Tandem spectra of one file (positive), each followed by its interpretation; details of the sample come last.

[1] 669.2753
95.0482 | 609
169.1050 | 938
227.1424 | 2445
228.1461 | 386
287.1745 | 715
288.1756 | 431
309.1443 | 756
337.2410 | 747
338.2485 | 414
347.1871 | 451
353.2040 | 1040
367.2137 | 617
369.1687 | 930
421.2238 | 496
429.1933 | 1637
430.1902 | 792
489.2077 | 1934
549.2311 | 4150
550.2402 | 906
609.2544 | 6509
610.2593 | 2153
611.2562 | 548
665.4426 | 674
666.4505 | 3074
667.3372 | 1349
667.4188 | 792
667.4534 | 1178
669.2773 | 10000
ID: Neutral losses: C2H4O2 to 609.2544, C6H12O6 to 489.2077. Ion formula probably C30H46NaO15+. This scan alone may not settle the call. Elutes at 318 s.

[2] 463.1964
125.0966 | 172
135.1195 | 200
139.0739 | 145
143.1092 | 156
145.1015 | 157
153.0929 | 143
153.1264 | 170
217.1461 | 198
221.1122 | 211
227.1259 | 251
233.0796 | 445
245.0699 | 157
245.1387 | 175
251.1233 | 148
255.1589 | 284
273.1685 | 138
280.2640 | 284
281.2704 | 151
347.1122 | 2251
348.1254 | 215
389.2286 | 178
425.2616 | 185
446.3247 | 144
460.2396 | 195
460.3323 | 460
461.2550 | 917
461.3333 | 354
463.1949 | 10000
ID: Ion C22H32NaO9+, likely [M+Na]+ of C22H32O9; structure open. This scan alone may not settle the call. Elutes at 319 s.

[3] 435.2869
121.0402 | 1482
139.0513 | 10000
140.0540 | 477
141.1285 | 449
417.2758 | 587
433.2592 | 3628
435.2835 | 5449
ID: Ion C24H39N2O5+, likely [M+H]+ of C24H38N2O5; structure open. Elutes at 323 s.

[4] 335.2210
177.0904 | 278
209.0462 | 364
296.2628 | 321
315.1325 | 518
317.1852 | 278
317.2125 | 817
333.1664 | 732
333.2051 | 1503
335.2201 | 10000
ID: Neutral losses: H2O to 317.2125. Ion formula probably C18H32NaO4+. This scan alone may not settle the call. Elutes at 324 s.

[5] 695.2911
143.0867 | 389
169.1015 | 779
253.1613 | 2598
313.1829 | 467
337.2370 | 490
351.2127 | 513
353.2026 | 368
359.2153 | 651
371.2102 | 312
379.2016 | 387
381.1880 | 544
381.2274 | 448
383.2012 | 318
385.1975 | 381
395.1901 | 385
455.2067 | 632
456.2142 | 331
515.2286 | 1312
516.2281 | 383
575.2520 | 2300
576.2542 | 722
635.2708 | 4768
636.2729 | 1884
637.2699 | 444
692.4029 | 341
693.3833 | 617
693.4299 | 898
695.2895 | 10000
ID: Neutral losses: C2H4O2 to 635.2708, C6H12O6 to 515.2286. Elutes at 328 s.

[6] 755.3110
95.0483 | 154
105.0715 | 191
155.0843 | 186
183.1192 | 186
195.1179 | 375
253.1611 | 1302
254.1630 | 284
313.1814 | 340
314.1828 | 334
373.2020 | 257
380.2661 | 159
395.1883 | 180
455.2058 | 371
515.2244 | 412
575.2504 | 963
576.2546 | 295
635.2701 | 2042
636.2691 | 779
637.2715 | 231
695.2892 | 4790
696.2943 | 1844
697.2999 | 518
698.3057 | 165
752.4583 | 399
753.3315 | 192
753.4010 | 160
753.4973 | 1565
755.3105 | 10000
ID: Neutral losses: C2H4O2 to 695.2892, C6H12O6 to 575.2504. Ion formula probably C34H52NaO17+. Elutes at 329 s.

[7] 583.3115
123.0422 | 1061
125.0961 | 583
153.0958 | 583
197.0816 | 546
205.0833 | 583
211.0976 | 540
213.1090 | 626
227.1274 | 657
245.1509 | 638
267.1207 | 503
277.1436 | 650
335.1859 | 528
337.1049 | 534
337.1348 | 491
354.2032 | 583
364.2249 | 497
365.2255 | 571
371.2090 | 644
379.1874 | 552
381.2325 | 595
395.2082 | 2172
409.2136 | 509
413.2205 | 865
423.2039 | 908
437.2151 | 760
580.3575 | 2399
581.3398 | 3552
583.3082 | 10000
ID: Ion formula probably C28H48NaO11+. Another ion of the same compound would help confirm this. Elutes at 329 s.

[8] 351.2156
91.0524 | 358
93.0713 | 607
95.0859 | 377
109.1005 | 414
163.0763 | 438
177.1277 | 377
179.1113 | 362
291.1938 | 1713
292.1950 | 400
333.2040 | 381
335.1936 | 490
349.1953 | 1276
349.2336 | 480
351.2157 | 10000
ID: Neutral losses: H2O to 333.2040, C2H4O2 to 291.1938. Low-mass fragments fit 93.0713 C7H9+. Ranked ion formulas (unconfirmed): C18H32NaO5+, score 0.13. Elutes at 331 s.

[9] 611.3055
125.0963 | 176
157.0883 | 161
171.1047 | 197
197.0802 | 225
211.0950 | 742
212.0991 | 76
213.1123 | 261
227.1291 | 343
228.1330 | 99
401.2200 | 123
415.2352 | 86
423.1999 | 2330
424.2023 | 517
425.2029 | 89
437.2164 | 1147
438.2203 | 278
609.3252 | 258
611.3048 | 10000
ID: Ion formula probably C29H48NaO12+. Elutes at 334 s.

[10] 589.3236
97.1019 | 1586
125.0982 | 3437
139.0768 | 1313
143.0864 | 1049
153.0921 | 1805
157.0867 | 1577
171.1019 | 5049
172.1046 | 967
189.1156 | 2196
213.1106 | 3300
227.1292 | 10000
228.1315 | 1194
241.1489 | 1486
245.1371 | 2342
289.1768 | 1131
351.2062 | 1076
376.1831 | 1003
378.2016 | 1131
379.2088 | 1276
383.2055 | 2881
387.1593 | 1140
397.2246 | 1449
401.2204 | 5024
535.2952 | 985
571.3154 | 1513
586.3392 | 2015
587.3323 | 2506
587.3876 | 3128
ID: Neutral losses: H2O to 571.3154. Ion formula probably C29H49O12+. Elutes at 336 s.

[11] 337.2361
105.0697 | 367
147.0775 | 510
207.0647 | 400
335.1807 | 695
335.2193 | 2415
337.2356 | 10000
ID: Ion formula probably C18H34NaO4+. Elutes at 337 s.

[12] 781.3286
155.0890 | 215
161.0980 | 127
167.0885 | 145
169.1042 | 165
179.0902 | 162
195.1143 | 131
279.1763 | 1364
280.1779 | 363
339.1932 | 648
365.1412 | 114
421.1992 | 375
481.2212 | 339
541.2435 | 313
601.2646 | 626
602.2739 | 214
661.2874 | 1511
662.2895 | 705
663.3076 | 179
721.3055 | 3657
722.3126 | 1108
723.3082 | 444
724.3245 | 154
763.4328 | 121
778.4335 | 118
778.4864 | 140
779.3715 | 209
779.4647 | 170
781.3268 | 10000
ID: Neutral losses: C2H4O2 to 721.3055, C6H12O6 to 601.2646. Ion C36H54NaO17+, likely [M+Na]+ of C36H54O17; structure open. Elutes at 338 s.

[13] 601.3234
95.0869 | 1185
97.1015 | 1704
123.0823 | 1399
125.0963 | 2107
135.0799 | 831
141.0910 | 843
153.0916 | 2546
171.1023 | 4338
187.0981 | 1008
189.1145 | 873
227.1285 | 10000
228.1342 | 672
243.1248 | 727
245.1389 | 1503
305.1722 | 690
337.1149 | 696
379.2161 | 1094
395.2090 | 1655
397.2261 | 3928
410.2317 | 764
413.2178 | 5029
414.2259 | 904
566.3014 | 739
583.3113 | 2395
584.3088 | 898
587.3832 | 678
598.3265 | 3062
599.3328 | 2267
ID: Neutral losses: H2O to 583.3113. Ion formula probably C30H49O12+. Elutes at 338 s.

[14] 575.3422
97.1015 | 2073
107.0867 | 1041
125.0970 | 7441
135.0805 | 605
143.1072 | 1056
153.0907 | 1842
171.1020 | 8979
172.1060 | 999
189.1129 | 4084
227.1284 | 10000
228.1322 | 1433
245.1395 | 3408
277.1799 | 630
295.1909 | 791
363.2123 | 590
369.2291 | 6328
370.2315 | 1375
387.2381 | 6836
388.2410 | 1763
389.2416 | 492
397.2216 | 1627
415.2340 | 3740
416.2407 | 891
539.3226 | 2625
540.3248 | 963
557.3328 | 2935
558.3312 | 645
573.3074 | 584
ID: Neutral losses: H2O to 557.3328, 2 H2O to 539.3226. Ion formula probably C29H51O11+. Elutes at 339 s.

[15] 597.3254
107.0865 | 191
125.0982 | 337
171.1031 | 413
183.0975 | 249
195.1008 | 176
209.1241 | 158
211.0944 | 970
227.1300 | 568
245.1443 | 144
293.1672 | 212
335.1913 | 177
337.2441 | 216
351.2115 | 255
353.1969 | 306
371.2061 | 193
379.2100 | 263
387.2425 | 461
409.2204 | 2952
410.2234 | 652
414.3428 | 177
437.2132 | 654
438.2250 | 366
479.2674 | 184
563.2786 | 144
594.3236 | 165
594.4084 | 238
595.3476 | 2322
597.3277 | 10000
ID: Ion formula probably C29H50NaO11+. Elutes at 341 s.

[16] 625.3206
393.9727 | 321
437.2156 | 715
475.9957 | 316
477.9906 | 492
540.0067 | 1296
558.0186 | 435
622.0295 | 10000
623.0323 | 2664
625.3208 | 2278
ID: Ion formula probably C30H50NaO12+. Another ion of the same compound would help confirm this. Some main peaks are unassigned, so the spectrum may be mixed. Elutes at 346 s.

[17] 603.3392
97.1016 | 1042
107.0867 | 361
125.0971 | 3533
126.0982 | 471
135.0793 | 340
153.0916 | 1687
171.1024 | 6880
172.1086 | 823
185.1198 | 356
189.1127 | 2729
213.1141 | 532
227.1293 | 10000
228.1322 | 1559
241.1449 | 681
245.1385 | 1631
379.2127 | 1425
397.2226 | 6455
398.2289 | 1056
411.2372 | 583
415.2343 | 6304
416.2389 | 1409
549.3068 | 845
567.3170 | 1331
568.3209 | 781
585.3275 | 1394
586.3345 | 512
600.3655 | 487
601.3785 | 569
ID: Neutral losses: H2O to 585.3275, 2 H2O to 567.3170. Ion formula probably C30H51O12+. Elutes at 346 s.

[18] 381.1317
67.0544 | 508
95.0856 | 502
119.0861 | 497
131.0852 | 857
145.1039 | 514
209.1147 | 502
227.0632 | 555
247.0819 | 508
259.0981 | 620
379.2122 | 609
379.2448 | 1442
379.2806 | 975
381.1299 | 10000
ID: Ion formula probably C20H22NaO6+. This scan alone may not settle the call. Elutes at 349 s.

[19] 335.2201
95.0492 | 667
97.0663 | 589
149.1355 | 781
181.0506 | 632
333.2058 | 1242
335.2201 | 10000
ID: Ion formula probably C20H31O4+. Elutes at 350 s.

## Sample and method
Sample origin: Homo sapiens
MS platform: maXis
Sample metadata: method: C18 RP-UHPLC, positive, Bruker maXis Impact; treatment: after probiotic supplement; clinical group: pregnant; material: rectal swab
Title: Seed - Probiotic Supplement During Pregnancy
